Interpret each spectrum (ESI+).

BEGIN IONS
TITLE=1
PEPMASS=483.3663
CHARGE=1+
89.0599 61
115.0368 934 C3H8NaO3+
133.0862 41
483.3661 999 C26H52NaO6+ precursor
END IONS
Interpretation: Likely formula C26H52O6 ([M+Na]+, ion C26H52NaO6+). Estimated probability 0.87. It comes off at 6.3 min.

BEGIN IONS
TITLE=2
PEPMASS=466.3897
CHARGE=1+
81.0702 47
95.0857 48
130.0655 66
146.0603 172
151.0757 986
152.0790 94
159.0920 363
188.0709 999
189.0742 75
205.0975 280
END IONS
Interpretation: Likely formula C28H48O4 ([M+NH4]+, ion C28H52NO4+). It comes off at 6.2 min.

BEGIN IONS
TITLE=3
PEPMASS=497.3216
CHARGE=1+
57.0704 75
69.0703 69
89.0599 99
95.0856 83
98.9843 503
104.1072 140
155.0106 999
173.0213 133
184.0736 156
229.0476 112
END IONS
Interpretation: Low-mass fragments fit 104.1072 C5H14NO+, 95.0856 C7H11+, 89.0599 C4H9O2+, 69.0703 C5H9+, 57.0704 C4H9+. No confident formula. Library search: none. It comes off at 6.3 min.

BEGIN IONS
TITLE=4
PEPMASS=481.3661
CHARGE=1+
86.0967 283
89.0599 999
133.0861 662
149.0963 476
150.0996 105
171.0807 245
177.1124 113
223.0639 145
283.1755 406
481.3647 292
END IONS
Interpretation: Low-mass fragments fit 149.0963 C10H13O+, 89.0599 C4H9O2+, 86.0967 C5H12N+. Possible markers: 89.0599 (polyethylene glycol unit), 86.0967 (leucine or isoleucine immonium). No confident formula. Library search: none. It comes off at 6.2 min.

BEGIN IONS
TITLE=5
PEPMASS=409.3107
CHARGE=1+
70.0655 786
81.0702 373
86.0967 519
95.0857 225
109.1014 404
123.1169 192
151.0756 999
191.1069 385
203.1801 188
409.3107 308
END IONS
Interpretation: Low-mass fragments fit 151.0756 C9H11O2+, 123.1169 C9H15+, 109.1014 C8H13+, 95.0857 C7H11+, 86.0967 C5H12N+, 81.0702 C6H9+, 70.0655 C4H8N+. Possible markers: 86.0967 (leucine or isoleucine immonium), 70.0655 (proline immonium). No confident formula. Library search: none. It comes off at 6.3 min.

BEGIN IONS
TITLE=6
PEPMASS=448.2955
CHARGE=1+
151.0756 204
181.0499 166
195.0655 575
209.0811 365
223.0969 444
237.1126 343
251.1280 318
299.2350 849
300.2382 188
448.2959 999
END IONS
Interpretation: Low-mass fragments fit 151.0756 C9H11O2+. No confident formula. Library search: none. It comes off at 6.3 min.

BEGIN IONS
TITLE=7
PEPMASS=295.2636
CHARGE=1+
69.0703 999 C5H9+
81.0701 913 C6H9+
83.0858 919 C6H11+
95.0857 825 C7H11+
97.1013 763 C7H13+
109.1014 597 C8H13+
121.1014 456
133.1014 446
245.2268 823 C18H29+
263.2375 504 C18H31O+
END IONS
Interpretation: Tentatively the lipid FA 18:1;O methyl ester (C19H36O3, [M+H-H2O]+). Estimated probability 0.66. It comes off at 6.3 min.

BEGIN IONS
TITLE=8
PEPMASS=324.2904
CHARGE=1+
62.0605 339 C2H8NO+
69.0702 66 C5H9+
81.0701 89 C6H9+
86.0966 108 C5H12N+
95.0857 91 C7H11+
109.1015 62 C8H13+
110.0602 67 C6H8NO+
264.2688 83 C18H34N+
292.2639 999 C19H34NO+
293.2674 199
END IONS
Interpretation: Likely the lipid NAE 18:2 (C20H37NO2, [M+H]+). Estimated probability 0.73. It comes off at 6.3 min.

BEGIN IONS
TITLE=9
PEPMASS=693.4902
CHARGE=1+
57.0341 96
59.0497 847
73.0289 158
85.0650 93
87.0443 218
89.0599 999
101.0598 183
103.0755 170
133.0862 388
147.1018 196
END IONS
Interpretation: Low-mass fragments fit 147.1018 C7H15O3+, 103.0755 C5H11O2+, 101.0598 C5H9O2+, 89.0599 C4H9O2+, 87.0443 C4H7O2+, 85.0650 C5H9O+, 73.0289 C3H5O2+, 59.0497 C3H7O+. Possible markers: 89.0599 (polyethylene glycol unit). Formula candidates: C35H69N2O11+ (score 0.42, explains 96%). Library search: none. It comes off at 6.3 min.

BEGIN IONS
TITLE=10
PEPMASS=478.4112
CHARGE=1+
57.0340 519 C3H5O+
69.0703 483 C5H9+
75.0444 699 C3H7O2+
81.0702 749 C6H9+
83.0858 557 C6H11+
95.0857 999 C7H11+
97.1014 780 C7H13+
109.1014 611 C8H13+
111.1170 494 C8H15+
123.1170 358 C9H15+
END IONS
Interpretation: Likely formula C26H52O6 ([M+NH4]+, ion C26H56NO6+). This ion alone may not settle the call. Estimated probability 0.81. It comes off at 6.3 min.

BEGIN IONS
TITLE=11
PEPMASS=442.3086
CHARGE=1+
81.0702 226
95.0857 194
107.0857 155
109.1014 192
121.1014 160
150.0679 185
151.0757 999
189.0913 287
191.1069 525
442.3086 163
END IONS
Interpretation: Formula candidates: C24H45NO4P+ (score 0.59, explains 97%). If right, neutral C24H44NO4P, [M+H]+. Under C24H45NO4P+: peaks explained: 109.1014 C8H13+, 107.0857 C8H11+, 95.0857 C7H11+, 81.0702 C6H9+. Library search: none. It comes off at 6.2 min.

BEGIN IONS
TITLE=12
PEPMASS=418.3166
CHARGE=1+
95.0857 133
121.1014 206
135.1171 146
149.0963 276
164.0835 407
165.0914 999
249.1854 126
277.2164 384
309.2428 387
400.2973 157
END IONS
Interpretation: Low-mass fragments fit 165.0914 C10H13O2+, 149.0963 C10H13O+, 95.0857 C7H11+. Formula candidates: C22H44NO6+ (score 0.30, explains 73%). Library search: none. It comes off at 6.3 min.

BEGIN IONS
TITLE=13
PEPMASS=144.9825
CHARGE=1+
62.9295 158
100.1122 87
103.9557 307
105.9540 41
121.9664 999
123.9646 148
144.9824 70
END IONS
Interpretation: Reads as inorganic or metal-containing ion. Estimated probability 0.80. It comes off at 6.3 min.

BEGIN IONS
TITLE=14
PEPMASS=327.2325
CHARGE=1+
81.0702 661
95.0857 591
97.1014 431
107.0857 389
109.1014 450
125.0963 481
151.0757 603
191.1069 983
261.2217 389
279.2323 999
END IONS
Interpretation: Low-mass fragments fit 151.0757 C9H11O2+, 125.0963 C8H13O+, 109.1014 C8H13+, 107.0857 C8H11+, 97.1014 C7H13+, 95.0857 C7H11+, 81.0702 C6H9+. No confident formula. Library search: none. It comes off at 6.3 min.

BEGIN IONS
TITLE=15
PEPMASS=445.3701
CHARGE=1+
69.0703 113 C5H9+
81.0701 151 C6H9+
95.0857 117 C7H11+
109.1014 133 C8H13+
149.0964 999 C10H13O+
151.0757 331 C9H11O2+
165.0913 271 C10H13O2+
171.0808 111 C12H11O+
189.1276 172 C13H17O+
191.1068 120 C12H15O2+
END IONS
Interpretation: Tentative composition C29H49O3+. Estimated probability 0.67. It comes off at 6.2 min.

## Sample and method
Organism or sample type: Mus musculus
Mass spectrometer: Q Exactive
Method: C18 positive mode DDA Q Exactive
Material: feces
Dataset: Maternal Infant Mouse Antibiotics
